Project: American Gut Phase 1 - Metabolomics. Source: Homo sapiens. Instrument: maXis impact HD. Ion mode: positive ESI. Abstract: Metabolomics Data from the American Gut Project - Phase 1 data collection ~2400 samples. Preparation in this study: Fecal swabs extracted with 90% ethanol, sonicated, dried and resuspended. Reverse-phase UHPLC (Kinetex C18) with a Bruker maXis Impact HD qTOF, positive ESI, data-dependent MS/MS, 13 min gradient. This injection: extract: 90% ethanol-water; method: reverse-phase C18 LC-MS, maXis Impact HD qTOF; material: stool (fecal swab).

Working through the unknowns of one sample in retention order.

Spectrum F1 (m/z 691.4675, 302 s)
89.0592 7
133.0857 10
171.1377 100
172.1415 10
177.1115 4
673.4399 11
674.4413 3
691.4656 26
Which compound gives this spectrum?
[M+NH4]+ of C32H64O14, probably CCCCCCCC(=O)OCCOCCOCCOCCOCCOCCOCCOCCOCCOCCOCCOCCO. Class: Fatty Acyls. What was isolated is the M+1 isotope of that ion. Confidence 0.71.

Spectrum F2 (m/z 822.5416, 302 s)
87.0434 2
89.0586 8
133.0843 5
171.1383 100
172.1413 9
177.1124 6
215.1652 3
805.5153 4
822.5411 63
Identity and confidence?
[M+NH4]+ of C38H76O17, probably CCCCCCCC(=O)OCCOCCOCCOCCOCCOCCOCCOCCOCCOCCOCCOCCOCCOCCOCCO. Class: Fatty Acyls. Confidence 0.71.
Chance of each structure for C38H76O17 [M+NH4]+: CCCCCCCC(=O)OCCOCCOCCOCCOCCOCCOCCOCCOCCOCCOCCOCCOCCOCCOCCO (0.71); CCCCC(CC)C(=O)OCCOCCOCCOCCOCCOCCOCCOCCOCCOCCOCCOCCOCCOCCOCCO (0.04); something else (0.25)
Annotated peaks: 89.0586 C4H9O2+ (piece *CCOCCO); 171.1383 C10H19O2+ (piece *CCOC(=O)CCCCCCC); 805.5153 C38H77O17+; 822.5411 precursor

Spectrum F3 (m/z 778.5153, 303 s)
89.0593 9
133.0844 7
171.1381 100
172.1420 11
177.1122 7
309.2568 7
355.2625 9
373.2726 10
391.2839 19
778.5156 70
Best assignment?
Tentatively CCCCCCCC(=O)OCCOCCOCCOCCOCCOCCOCCOCCOCCOCCOCCOCCOCCOCCO (C36H72O16, [M+NH4]+). Class: Fatty Acyls. Confidence 0.69.
Chance of each structure for C36H72O16 [M+NH4]+: CCCCCCCC(=O)OCCOCCOCCOCCOCCOCCOCCOCCOCCOCCOCCOCCOCCOCCO (0.69); CCCCC(CC)C(=O)OCCOCCOCCOCCOCCOCCOCCOCCOCCOCCOCCOCCOCCOCCO (0.04); something else (0.27)
Annotated peaks: 89.0593 C4H9O2+; 171.1381 C10H19O2+; 309.2568 C23H33+; 355.2625 C24H35O2+; 373.2726 C24H37O3+; 391.2839 C24H39O4+; 778.5156 precursor

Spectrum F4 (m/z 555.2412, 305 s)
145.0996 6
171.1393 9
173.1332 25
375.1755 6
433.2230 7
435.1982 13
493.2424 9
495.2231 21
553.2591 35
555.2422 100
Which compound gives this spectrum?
Tentative composition C25H40NaO12+. A better scan would help confirm this.

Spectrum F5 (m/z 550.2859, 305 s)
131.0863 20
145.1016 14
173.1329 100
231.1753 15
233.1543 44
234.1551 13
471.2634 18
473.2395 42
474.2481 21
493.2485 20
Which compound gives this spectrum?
Tentative composition C25H44NO12+. A better scan would help confirm this.

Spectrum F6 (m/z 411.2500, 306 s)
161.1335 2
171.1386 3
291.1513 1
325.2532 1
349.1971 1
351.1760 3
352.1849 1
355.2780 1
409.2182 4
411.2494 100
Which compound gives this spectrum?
Tentative composition C24H36NaO4+. A better scan would help confirm this.

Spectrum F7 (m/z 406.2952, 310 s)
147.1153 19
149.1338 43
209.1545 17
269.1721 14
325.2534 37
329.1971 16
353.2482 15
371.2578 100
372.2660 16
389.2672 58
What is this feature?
Ion formula C24H40NO4+; adduct and structure open. A better scan would help confirm this. Confidence 0.98.
Chance of each structure for C24H36O4 [M+NH4]+: 3,12-Diketocholanic acid, CC(CCC(=O)O)C1CCC2C3CCC4CC(=O)CCC4(C)C3CC(=O)C12C (0.22); 3,7-Diketocholanic acid, CC(CCC(=O)O)C1CCC2C3C(=O)CC4CC(=O)CCC4(C)C3CCC12C (0.06); something else (0.72)
Annotated peaks: 147.1153 C11H15+; 269.1721 C15H25O4+; 353.2482 C24H33O2+; 371.2578 C24H35O3+; 372.2660 C24H36O3+•; 389.2672 C24H37O4+

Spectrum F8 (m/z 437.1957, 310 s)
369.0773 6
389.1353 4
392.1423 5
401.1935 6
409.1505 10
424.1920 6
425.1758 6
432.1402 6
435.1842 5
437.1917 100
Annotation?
Tentative composition C24H30NaO6+. A better scan would help confirm this.

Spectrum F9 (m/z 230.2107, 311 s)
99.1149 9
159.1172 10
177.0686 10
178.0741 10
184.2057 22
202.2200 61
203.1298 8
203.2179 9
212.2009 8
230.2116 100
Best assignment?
Tentative composition C13H28NO2+.

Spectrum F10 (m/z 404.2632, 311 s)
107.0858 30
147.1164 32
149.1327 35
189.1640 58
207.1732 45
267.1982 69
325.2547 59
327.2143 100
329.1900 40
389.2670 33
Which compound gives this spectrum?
Ion formula C20H38NO7+; adduct and structure open.

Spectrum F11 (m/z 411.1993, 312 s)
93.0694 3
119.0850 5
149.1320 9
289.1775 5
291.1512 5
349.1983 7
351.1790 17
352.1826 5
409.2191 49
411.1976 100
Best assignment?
Likely formula C19H32O8 ([M+Na]+, ion C19H32NaO8+).

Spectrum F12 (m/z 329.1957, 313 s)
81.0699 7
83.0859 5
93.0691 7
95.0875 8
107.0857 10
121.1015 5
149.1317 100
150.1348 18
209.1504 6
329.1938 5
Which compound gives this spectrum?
Likely formula C17H28O6 ([M+H]+, ion C17H29O6+). Class: Carboxylic acids and derivatives. Confidence 0.86.
Annotated peaks: 81.0699 C6H9+; 83.0859 C6H11+; 93.0691 C7H9+; 107.0857 C8H11+; 121.1015 C9H13+; 149.1317 C11H17+; 329.1938 precursor

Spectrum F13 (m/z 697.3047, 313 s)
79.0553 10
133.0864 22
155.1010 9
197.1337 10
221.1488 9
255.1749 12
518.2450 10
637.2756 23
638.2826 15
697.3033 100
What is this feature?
Tentative composition C32H50NaO15+. A better scan would help confirm this.

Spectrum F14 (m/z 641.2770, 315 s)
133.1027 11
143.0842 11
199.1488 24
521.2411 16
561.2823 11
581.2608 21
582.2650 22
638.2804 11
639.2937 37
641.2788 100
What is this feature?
Tentative composition C29H46NaO14+. A better scan would help confirm this.

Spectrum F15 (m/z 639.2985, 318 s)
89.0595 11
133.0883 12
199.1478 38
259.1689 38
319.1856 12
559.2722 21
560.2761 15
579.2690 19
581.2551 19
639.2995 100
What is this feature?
Tentative composition C30H48NaO13+. A better scan would help confirm this. Confidence 0.79.
Annotated peaks: 89.0595 C4H9O2+; 199.1478 C15H19+; 259.1689 C17H23O2+; 319.1856 C17H28NaO4+; 639.2995 precursor

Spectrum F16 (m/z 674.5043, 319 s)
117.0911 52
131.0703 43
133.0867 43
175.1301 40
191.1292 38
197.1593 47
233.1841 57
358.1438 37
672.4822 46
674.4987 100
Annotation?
Tentative composition C33H72NO12+. A better scan would help confirm this. Some main peaks are unassigned, so the spectrum may be mixed.

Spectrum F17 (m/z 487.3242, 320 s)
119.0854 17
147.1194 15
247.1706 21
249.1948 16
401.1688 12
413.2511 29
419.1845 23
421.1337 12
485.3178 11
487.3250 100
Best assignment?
Small ions: 119.0854 C9H11+. No formula scored well. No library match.

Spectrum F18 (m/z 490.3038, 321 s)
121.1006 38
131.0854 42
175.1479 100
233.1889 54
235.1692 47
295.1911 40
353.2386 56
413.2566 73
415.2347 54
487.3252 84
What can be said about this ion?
Ion formula C24H44NO9+; adduct and structure open.

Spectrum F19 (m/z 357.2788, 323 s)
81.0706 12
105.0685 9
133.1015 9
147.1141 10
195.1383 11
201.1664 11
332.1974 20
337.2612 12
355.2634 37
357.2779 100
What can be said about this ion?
Tentative composition C24H37O2+.

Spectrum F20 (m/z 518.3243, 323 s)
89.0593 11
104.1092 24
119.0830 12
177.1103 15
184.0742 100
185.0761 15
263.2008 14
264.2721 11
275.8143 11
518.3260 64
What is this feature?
Small ions: 89.0593 C4H9O2+. No formula scored well. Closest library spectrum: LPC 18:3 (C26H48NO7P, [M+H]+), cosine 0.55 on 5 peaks; too weak to name it.

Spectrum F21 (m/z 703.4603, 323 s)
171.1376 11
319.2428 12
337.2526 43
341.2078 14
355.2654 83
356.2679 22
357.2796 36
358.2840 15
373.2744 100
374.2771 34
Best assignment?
Small ions: 171.1376 C10H19O2+. No formula scored well. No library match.

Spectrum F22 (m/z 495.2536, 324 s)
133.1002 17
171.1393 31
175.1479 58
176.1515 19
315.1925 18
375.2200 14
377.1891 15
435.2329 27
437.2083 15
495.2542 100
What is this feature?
Tentative composition C24H40NaO9+. A better scan would help confirm this. Confidence 0.81.
Annotated peaks: 175.1479 C13H19+; 315.1925 C18H28NaO3+; 435.2329 C22H36NaO7+; 495.2542 precursor

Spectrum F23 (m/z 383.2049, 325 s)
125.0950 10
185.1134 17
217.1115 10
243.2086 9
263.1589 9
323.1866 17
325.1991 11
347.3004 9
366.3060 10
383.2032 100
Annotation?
Tentative composition C18H32NaO7+. A better scan would help confirm this.

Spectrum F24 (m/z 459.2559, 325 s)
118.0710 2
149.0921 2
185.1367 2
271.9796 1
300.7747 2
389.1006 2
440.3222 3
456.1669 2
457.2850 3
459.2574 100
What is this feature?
Ion formula C21H40NaO9+; adduct and structure open. Another ion of the same compound would help confirm this.

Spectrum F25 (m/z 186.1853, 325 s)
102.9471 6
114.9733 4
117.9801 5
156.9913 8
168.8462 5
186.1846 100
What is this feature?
Tentative composition C11H24NO+.

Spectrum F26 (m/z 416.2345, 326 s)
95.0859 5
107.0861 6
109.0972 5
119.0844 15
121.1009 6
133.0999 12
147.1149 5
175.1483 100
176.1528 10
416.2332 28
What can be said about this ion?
Tentatively Cc1cc(C(C)(C)C)cc(C)c1CN1CCN(c2ccc(S(N)(=O)=O)cc2)CC1 (C23H33N3O2S, [M+H]+). Confidence 0.51.
Chance of each structure for C23H33N3O2S [M+H]+: Cc1cc(C(C)(C)C)cc(C)c1CN1CCN(c2ccc(S(N)(=O)=O)cc2)CC1 (0.51); something else (0.49)
Annotated peaks: 95.0859 C7H11+; 107.0861 C8H11+; 119.0844 C9H11+; 121.1009 C9H13+; 175.1483 C13H19+; 416.2332 precursor

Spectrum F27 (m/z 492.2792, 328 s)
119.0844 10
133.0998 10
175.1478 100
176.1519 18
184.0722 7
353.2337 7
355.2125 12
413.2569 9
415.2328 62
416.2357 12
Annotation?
Likely formula C23H38O10 ([M+NH4]+, ion C23H42NO10+). A better scan would help confirm this. Confidence 0.87.
Annotated peaks: 119.0844 C9H11+; 175.1478 C13H19+; 355.2125 C22H29NO3+•; 415.2328 C21H35O8+

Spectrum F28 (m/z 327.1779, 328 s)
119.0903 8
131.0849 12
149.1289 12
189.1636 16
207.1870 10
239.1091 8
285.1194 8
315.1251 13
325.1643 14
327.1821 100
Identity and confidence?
Small ions: 131.0849 C10H11+. No formula scored well. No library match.

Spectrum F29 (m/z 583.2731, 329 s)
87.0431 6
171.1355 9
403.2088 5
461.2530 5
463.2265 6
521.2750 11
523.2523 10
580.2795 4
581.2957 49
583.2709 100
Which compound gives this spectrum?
Tentative composition C27H44NaO12+. A better scan would help confirm this.

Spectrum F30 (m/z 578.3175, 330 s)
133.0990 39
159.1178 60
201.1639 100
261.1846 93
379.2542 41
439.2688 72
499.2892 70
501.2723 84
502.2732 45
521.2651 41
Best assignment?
Tentative composition C27H48NO12+. A better scan would help confirm this. Confidence 0.77.
Annotated peaks: 201.1639 C15H21+; 261.1846 C17H25O2+; 439.2688 C24H39O7+; 499.2892 C26H43O9+; 502.2732 C25H42O10+•

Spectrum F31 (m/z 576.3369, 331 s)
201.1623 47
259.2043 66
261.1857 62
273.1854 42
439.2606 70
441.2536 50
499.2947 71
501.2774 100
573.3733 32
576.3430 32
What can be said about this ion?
Tentative composition C28H50NO11+. A better scan would help confirm this.

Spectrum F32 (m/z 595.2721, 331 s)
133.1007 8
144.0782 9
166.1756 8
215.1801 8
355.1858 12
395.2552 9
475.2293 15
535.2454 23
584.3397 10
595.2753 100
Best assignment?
No formula scored well. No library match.

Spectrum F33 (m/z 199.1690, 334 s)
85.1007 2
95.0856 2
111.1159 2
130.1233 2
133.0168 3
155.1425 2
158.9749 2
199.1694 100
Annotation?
Likely formula C12H22O2 ([M+H]+, ion C12H23O2+). Confidence 0.97.
Chance of each structure for C12H22O2 [M+H]+: 3-Oxododecanal, CCCCCCCCCC(=O)CC=O (0.44); 2,5-bis(ethenoxy)-2,5-dimethylhexane, C=COC(C)(C)CCC(C)(C)OC=C (0.04); Vinyl decanoate, C=COC(=O)CCCCCCCCC (0.04); something else (0.48)
Annotated peaks: 85.1007 C6H13+; 95.0856 C7H11+; 111.1159 C8H15+; 155.1425 C10H19O+; 199.1694 precursor

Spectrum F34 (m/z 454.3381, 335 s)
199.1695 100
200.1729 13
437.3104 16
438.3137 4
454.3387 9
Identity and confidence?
[M+NH4]+ of C22H44O8, probably CCCCCCCCCC(=O)OCCOCCOCCOCCOCCOCCO. Class: Fatty Acyls. Confidence 0.77.
Chance of each structure for C22H44O8 [M+NH4]+: CCCCCCCCCC(=O)OCCOCCOCCOCCOCCOCCO (0.77); something else (0.23)
Annotated peaks: 199.1695 C12H23O2+ (piece *CCOC(=O)CCCCCCCCC); 437.3104 C22H45O8+; 454.3387 precursor
